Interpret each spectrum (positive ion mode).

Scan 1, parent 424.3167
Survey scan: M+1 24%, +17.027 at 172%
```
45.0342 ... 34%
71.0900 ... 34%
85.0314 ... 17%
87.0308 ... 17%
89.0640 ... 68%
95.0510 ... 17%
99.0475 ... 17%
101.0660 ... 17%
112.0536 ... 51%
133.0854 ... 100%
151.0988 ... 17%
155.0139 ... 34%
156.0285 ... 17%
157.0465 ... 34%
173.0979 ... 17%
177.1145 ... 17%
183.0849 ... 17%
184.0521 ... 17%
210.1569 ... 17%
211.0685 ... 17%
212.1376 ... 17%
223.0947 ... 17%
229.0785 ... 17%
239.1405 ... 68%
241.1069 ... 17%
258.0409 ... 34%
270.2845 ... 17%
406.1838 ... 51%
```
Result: By mass alone: 95.0510 C6H7O+, 45.0342 C2H5O+. RT 146 s.

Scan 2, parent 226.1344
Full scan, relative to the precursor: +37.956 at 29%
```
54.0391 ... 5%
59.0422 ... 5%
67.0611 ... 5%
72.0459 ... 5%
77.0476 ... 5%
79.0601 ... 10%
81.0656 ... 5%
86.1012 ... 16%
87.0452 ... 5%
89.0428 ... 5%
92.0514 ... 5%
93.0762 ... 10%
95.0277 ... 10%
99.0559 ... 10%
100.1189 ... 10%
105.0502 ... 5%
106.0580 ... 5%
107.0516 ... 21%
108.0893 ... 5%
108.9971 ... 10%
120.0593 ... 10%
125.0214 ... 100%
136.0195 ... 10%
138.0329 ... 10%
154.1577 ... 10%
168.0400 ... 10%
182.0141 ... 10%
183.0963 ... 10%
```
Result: Not annotated. RT 146 s.

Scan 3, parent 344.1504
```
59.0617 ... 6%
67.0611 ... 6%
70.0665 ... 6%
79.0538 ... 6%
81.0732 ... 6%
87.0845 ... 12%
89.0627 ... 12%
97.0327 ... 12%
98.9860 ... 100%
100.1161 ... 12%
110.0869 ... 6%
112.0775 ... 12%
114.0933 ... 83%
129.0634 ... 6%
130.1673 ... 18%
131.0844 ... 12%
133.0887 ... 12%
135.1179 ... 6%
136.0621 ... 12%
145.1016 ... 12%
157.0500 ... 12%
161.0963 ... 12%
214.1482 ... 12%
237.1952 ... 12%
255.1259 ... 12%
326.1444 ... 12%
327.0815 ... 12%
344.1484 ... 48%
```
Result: Mass differences fit H2O to 326.1444. By mass alone: 135.1179 C10H15+, 114.0933 C6H12NO+, 70.0665 C4H8N+, 59.0617 C2H7N2+. RT 146 s.

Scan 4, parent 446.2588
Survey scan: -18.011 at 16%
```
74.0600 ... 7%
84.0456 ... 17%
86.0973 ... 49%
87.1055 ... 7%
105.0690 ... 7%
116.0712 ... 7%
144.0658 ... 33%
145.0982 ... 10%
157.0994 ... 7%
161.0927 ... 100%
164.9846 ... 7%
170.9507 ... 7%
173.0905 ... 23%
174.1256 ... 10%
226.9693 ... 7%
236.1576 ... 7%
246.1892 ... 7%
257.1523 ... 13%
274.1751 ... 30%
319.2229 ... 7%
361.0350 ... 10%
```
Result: By mass alone: 116.0712 C5H10NO2+, 86.0973 C5H12N+, 84.0456 C4H6NO+, 74.0600 C3H8NO+. RT 145 s.

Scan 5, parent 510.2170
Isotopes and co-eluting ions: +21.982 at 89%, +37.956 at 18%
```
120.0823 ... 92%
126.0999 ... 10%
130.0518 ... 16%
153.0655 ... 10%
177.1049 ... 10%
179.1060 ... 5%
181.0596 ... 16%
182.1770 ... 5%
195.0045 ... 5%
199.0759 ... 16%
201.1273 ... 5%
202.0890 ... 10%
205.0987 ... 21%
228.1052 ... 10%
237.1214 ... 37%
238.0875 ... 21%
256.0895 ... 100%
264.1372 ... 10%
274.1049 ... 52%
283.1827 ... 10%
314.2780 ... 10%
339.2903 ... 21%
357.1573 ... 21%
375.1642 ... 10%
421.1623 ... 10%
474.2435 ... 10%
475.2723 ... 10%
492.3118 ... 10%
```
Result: Tentative composition C22H32N5O9+. Confidence 0.57. RT 149 s.
Peak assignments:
120.0823 C8H10N+
130.0518 C5H8NO3+
177.1049 C10H13N2O+
199.0759 C13H11O2+
202.0890 C12H12NO2+
205.0987 C11H13N2O2+
228.1052 C14H14NO2+
237.1214 C7H17N4O5+
238.0875 C15H12NO2+
264.1372 C13H18N3O3+
274.1049 C10H16N3O6+
283.1827 C18H23N2O+
421.1623 C20H25N2O8+ (loss of C2H7N3O)

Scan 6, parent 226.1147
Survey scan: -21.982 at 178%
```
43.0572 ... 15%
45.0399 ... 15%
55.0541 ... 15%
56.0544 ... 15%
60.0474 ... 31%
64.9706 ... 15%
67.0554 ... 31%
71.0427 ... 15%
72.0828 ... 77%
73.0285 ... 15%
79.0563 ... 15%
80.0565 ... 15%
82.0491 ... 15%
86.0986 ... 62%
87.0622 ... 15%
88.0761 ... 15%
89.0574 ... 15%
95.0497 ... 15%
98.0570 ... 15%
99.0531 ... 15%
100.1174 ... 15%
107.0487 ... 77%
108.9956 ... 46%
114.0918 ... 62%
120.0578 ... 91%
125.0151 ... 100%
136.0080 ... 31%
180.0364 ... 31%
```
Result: Composition C8H17N3NaO3+; not identified further. Another ion of the same compound would help confirm this. RT 147 s.

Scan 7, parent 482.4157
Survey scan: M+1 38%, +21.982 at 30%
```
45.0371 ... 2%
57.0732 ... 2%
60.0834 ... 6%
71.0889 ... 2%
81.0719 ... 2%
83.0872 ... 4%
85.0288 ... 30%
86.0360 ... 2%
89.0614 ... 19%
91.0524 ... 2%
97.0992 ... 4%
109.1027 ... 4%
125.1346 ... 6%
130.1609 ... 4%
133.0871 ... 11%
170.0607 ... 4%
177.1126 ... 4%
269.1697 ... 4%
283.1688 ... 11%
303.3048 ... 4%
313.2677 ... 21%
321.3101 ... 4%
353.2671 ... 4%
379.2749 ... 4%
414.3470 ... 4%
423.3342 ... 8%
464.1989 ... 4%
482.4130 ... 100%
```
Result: By mass alone: 130.1609 C8H20N+, 125.1346 C9H17+, 109.1027 C8H13+, 89.0614 C4H9O2+, 83.0872 C6H11+, 81.0719 C6H9+. RT 148 s.

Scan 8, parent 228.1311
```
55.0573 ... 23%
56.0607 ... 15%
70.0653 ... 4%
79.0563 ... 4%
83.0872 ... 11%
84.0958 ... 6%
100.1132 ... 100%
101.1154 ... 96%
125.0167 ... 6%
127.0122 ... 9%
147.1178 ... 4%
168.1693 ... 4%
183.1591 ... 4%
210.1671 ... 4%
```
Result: By mass alone: 100.1132 C6H14N+. RT 146 s.

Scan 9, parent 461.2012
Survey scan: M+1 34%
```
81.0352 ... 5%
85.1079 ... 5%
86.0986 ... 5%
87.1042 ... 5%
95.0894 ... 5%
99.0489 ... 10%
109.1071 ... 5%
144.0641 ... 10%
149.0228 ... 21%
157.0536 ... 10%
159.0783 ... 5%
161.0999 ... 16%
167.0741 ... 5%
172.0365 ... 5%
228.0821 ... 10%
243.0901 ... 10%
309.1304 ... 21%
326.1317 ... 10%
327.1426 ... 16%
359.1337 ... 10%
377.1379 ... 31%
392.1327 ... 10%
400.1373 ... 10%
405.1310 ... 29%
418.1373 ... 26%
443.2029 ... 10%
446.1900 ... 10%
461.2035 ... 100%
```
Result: By mass alone: 86.0986 C5H12N+, 81.0352 C5H5O+. RT 145 s.

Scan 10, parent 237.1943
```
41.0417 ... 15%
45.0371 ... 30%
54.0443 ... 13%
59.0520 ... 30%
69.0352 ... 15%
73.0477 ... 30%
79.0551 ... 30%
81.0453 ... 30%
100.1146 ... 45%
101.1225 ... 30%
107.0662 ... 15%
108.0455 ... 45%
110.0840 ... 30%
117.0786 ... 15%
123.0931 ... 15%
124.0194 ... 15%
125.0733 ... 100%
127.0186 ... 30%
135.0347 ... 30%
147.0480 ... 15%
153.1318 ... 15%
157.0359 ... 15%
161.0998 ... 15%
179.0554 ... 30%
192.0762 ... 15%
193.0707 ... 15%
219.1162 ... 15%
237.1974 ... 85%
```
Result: Not annotated. RT 146 s.

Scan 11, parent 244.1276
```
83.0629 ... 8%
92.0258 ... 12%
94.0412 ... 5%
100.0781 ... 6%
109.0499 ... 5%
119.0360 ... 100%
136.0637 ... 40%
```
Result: Candidate ion formulas, none certain: C10H18N3O4+ (78% of fragment height). Top candidate: [M+H]+ of C10H17N3O4. If C10H18N3O4+: peaks explained: 119.0360 C4H7O4+, 109.0499 C3H9O4+, 100.0781 C5H10NO+, 94.0412 C4H4N3+, 92.0258 C4H2N3+. RT 151 s.

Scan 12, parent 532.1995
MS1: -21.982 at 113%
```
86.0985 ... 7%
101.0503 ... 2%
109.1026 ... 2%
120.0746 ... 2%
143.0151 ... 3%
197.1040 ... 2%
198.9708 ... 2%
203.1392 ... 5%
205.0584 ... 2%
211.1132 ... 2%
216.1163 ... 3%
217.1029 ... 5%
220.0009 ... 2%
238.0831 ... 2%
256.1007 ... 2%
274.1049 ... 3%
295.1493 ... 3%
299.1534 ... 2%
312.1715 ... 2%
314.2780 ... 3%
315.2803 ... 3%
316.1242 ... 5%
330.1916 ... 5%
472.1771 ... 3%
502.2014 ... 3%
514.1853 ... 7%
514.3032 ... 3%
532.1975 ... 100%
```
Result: By mass alone: 109.1026 C8H13+, 86.0985 C5H12N+. RT 149 s.

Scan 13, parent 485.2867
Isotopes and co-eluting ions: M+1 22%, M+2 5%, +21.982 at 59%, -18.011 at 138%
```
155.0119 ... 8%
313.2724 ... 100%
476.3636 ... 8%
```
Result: Composition C22H46O9P+; not identified further. Another ion of the same compound would help confirm this. RT 149 s.

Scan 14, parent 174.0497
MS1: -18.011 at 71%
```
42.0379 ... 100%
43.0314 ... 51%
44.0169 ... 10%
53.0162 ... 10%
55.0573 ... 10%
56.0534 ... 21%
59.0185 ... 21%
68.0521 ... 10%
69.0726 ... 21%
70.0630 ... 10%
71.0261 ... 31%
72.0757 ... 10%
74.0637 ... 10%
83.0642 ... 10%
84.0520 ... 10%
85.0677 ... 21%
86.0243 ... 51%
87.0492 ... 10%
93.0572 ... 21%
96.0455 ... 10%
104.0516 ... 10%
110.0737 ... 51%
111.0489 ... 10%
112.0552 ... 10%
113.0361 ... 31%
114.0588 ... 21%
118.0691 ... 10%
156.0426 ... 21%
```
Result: By mass alone: 86.0243 C3H4NO2+. RT 145 s.

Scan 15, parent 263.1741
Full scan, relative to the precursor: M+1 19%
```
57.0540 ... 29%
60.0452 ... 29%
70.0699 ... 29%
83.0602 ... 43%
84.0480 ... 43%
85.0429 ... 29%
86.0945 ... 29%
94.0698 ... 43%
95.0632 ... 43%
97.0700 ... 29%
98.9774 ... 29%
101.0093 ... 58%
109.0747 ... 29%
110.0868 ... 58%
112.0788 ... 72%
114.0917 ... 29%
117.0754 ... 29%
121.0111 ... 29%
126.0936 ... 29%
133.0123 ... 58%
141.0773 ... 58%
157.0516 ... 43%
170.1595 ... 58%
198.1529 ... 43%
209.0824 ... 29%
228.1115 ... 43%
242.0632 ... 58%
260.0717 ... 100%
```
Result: By mass alone: 126.0936 C7H12NO+, 60.0452 C2H6NO+. RT 150 s.

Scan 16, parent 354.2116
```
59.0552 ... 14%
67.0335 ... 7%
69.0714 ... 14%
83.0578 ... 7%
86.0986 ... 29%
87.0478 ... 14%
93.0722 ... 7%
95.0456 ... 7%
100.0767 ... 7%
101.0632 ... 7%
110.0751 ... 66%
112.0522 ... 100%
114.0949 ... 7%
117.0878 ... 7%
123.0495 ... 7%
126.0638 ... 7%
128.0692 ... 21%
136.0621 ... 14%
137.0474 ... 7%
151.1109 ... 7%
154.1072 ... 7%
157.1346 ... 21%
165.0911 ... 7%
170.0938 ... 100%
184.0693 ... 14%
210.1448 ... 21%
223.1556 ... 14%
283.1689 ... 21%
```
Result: By mass alone: 93.0722 C7H9+, 86.0986 C5H12N+, 69.0714 C5H9+. RT 145 s.

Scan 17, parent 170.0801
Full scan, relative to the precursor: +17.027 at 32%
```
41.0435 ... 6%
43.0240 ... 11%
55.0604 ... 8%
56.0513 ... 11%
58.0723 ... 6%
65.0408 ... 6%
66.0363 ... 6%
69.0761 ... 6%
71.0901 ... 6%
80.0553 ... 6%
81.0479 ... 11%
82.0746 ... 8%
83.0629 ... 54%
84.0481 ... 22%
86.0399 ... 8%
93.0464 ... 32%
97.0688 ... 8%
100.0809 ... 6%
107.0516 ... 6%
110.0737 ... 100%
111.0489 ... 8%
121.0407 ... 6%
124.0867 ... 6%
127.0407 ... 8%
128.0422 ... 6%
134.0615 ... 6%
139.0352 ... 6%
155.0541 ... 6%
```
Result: Tentative composition C8H12NO3+. Some main peaks are unassigned, so the spectrum may be mixed. RT 145 s.

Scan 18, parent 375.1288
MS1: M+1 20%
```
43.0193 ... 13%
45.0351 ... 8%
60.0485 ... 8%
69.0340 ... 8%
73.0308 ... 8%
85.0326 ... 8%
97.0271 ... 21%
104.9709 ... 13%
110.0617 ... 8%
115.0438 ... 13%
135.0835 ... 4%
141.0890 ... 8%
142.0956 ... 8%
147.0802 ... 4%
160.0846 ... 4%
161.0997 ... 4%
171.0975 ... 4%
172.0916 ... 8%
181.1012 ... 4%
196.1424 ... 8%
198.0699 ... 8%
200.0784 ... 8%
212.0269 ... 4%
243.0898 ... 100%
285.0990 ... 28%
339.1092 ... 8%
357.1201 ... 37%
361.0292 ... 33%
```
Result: Mass differences fit H2O to 357.1201, C5H8O4 to 243.0898. By mass alone: 45.0351 C2H5O+, 43.0193 C2H3O+. RT 148 s.

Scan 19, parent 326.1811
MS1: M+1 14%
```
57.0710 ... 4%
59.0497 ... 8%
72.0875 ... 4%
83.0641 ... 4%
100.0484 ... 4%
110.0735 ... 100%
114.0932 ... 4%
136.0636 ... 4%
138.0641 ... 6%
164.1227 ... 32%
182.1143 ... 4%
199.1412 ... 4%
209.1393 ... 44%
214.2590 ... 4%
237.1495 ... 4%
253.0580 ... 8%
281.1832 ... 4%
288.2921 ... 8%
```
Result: Likely formula C14H23N5O4 ([M+H]+, ion C14H24N5O4+). Confidence 0.80. RT 151 s.
Possible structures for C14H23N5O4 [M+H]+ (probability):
CC(NC(=O)C(NC(=O)C(N)Cc1cnc[nH]1)C(C)C)C(=O)O (20%)
CC(NC(=O)C(N)Cc1cnc[nH]1)C(=O)NC(C(=O)O)C(C)C (16%)
COC(=O)CNC(=O)C(NC(=O)C(N)Cc1cnc[nH]1)C(C)C (in silico) (4%)
not listed (60%)
Peak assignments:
57.0710 C4H9+
59.0497 C3H7O+
114.0932 C6H12NO+
136.0636 C5H6N5+ (loss of C9H18O4)
182.1143 C5H16N3O4+ (loss of C9H8N2)

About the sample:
Organism or sample type: Haliotis discus hannai
MS platform: ABI Sciex 5600 TripleTOF
Acclimation: 30 °C for 62 days
Treatment: 31 °C acute heat for 3 hours
Method: positive ion mode, HILIC
Material: hepatopancreas
Run details: heat exposure: group H exposure to 31°C for 3hours; chromatography: HILIC; Acquity UPLC BEH Amide (100 x 2.1mm, 1.7µm)
Study: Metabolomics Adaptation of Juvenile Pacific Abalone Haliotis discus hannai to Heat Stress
